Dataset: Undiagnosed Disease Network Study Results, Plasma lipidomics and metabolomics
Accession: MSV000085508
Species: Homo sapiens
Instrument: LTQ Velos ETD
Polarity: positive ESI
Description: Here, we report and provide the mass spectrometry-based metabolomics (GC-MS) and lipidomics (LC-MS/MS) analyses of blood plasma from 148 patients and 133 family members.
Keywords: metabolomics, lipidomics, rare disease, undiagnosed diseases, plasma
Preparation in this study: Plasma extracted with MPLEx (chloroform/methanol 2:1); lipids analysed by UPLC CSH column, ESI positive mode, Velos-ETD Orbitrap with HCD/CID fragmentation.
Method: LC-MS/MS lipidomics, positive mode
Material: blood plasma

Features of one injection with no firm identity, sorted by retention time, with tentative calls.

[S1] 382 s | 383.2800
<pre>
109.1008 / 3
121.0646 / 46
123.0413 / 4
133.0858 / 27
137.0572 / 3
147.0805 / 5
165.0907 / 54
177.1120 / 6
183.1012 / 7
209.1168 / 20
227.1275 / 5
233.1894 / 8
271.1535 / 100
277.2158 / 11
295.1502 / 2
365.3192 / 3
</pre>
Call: Likely Triton X-45(n=4), CC(C)(C)CC(C)(C)c1ccc(OCCOCCOCCOCCO)cc1 (C22H38O5, [M+H]+). Class: Benzene and substituted derivatives.
Possible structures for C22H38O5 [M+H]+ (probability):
  Triton X-45(n=4), CC(C)(C)CC(C)(C)c1ccc(OCCOCCOCCOCCO)cc1, p=0.74
  something else, p=0.26

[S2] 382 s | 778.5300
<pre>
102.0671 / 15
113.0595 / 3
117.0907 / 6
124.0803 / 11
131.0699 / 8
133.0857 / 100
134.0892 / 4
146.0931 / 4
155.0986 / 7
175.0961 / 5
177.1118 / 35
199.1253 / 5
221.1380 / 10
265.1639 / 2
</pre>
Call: Fragments with one fitting formula: 133.0857 C6H13O3+, 131.0699 C6H11O3+, 117.0907 C6H13O2+.

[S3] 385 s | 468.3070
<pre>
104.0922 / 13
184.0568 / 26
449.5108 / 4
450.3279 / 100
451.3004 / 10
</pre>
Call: Composition C22H47NO7P+; not identified further. This scan alone may not settle the call. Much of the strong signal is not assigned to this ion.
